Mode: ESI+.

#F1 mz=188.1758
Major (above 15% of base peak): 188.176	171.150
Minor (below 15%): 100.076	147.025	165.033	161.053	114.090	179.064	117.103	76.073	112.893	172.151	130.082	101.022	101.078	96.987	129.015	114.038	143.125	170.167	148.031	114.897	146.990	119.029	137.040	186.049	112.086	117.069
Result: Ion C9H22N3O+, likely [M+H]+ of C9H21N3O; structure open. RT 17 s.

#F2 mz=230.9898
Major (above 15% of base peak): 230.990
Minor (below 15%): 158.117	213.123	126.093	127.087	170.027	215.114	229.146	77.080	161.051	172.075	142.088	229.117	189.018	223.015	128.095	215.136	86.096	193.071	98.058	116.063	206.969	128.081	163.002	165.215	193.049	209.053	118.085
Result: Unknown. RT 21 s.

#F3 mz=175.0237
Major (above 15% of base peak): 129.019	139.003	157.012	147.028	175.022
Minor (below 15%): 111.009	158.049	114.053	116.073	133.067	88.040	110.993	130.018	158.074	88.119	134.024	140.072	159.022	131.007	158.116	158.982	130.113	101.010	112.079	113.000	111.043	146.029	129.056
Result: [M+H-H2O]+ of C6H8O7; best candidate, uncertain: Citric acid, O=C(O)CC(O)(CC(=O)O)C(=O)O. This scan alone may not settle the call. RT 24 s.
Chance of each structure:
Citric acid, O=C(O)CC(O)(CC(=O)O)C(=O)O as [M+H-H2O]+: 0.63
Aconitic acid, O=C(O)C=C(CC(=O)O)C(=O)O as [M+H]+: 0.07
something else: 0.30
Fragment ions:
175.022 = C6H7O6+ (precursor)
147.028 = C5H7O5+
129.019 = C5H5O4+
111.009 = C5H3O3+
110.993 = CH3O6+

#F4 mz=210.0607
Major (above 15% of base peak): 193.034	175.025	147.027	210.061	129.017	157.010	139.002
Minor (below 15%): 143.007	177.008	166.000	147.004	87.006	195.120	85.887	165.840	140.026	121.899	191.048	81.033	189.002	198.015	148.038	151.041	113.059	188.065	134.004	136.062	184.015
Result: The ion is C6H12NO7+. This scan alone may not settle the call. RT 24 s.
Chance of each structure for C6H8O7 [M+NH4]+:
Citric acid, O=C(O)CC(O)(CC(=O)O)C(=O)O: 0.21
something else: 0.79
Fragment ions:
210.061 = C6H12NO7+ (precursor)
193.034 = C6H9O7+
175.025 = C6H7O6+
81.033 = C5H5O+

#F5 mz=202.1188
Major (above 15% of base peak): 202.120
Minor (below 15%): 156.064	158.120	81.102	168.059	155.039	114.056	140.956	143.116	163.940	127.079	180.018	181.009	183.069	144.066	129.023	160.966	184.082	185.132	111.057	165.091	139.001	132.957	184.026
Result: Mass differences fit C3H9NO2 to 111.057. Low-mass fragments fit 144.066 C6H10NO3+, 114.056 C5H8NO2+, 111.057 C5H7N2O+. RT 27 s.

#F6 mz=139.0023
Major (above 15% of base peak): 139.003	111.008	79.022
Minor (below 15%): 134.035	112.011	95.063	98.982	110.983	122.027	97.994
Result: Tentative composition C6H3O4+. This scan alone may not settle the call. RT 29 s.
Fragment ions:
139.003 = C6H3O4+ (precursor)
111.008 = C5H3O3+

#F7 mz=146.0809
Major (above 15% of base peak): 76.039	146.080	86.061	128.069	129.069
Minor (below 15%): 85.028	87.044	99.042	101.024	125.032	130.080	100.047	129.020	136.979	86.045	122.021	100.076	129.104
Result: Ion C6H12NO3+, likely [M+H]+ of C6H11NO3; structure open. This scan alone may not settle the call. RT 31 s.
Chance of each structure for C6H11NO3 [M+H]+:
N-Isobutyrylglycine, CC(C)C(=O)NCC(=O)O: 0.08
N-butyrylglycine, CCCC(=O)NCC(=O)O: 0.07
something else: 0.85
Fragment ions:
146.080 = C6H12NO3+ (precursor)
101.024 = C4H5O3+
87.044 = C4H7O2+
86.061 = C4H8NO+
85.028 = C4H5O2+
76.039 = C2H6NO2+

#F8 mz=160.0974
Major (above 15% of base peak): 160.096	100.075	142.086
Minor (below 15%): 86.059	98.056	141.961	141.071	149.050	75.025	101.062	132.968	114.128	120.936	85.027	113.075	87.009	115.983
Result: Ion C7H14NO3+, likely [M+H]+ of C7H13NO3; structure open. RT 33 s.
Chance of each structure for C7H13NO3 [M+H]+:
C2:0 N-Acyl 5-aminovaleric acid, CC(=O)NCCCCC(=O)O: 0.24
COC(=O)C1CC(O)CCN1: 0.04
methyl 5-(hydroxymethyl)pyrrolidine-2-carboxylate, COC(=O)C1CCC(CO)N1: 0.04
something else: 0.68
Fragment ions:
160.096 = C7H14NO3+ (precursor)
142.086 = C7H12NO2+
100.075 = C5H10NO+
87.009 = C3H3O3+
86.059 = C4H8NO+

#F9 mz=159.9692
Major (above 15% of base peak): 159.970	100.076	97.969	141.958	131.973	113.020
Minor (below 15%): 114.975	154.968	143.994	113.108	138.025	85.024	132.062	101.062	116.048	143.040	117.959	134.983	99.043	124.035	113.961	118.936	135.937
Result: Tentative composition C4H2NO4S+. This spectrum alone may not be enough to confirm it. RT 37 s.

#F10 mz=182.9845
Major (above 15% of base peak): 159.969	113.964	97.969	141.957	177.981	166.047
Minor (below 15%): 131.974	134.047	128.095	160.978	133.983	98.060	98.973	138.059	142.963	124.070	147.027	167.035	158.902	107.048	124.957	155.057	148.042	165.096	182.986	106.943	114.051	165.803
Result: Reads as inorganic or metal-containing ion. RT 42 s.

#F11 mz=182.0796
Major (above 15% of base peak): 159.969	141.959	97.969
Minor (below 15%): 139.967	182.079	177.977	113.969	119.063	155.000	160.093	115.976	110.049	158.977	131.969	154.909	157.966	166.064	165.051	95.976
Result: Reads as inorganic or metal-containing ion. RT 54 s.

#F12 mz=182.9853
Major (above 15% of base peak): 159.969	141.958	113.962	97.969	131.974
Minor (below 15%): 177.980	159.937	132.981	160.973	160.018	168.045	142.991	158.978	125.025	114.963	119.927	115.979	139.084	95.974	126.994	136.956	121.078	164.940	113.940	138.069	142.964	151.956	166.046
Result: Reads as inorganic or metal-containing ion. RT 72 s.

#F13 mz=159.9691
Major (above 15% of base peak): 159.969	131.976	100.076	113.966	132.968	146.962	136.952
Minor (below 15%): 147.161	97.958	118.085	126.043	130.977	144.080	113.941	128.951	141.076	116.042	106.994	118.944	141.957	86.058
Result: Tentative composition C4H2NO4S+. This scan alone may not settle the call. RT 72 s.

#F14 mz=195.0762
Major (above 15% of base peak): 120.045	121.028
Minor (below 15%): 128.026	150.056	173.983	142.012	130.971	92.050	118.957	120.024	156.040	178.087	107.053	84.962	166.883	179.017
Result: Mass differences fit C2H5NO2 to 120.045. Tentative formulas, best first: C9H11N2O3+ 0.85. If right, neutral C9H10N2O3, [M+H]+. Under C9H11N2O3+: main product ions: 150.056 C8H8NO2+, 121.028 C7H5O2+, 120.045 C7H6NO+, 92.050 C6H6N+. RT 88 s.

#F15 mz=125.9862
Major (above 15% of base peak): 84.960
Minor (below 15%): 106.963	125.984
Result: Reads as inorganic or metal-containing ion. RT 102 s.

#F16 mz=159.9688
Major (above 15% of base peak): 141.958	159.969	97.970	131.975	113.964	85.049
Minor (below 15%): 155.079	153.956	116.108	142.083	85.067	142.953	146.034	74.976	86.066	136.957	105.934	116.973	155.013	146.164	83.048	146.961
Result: Reads as inorganic or metal-containing ion. This scan alone may not settle the call. RT 103 s.

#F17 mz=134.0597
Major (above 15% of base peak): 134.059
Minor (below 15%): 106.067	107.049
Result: Tentative composition C8H8NO+. Possibly formed in the source. RT 116 s.
Fragment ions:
134.059 = C8H8NO+ (precursor)
107.049 = C7H7O+
106.067 = C7H8N+

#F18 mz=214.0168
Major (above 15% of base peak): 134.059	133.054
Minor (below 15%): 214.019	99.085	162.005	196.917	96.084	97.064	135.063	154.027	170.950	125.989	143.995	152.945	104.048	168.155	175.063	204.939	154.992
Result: The ion is C8H8NO4S+. This scan alone may not settle the call. RT 116 s.

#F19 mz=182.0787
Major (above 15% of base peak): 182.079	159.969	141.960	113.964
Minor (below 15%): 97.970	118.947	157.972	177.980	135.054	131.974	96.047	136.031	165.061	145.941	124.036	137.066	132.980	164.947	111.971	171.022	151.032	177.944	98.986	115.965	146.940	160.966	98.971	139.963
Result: Reads as inorganic or metal-containing ion. RT 121 s.

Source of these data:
Organism or sample type: Mus musculus
MS platform: Bruker impact HD (Q-TOF)
Preparation in this study: Untargeted LC-MS/MS on a Bruker impact HD Q-TOF of extracts from maternal and fetal tissues, serum, urine, feces and cecal content.
This injection: time: embryonic day 17.5; material: urine
Data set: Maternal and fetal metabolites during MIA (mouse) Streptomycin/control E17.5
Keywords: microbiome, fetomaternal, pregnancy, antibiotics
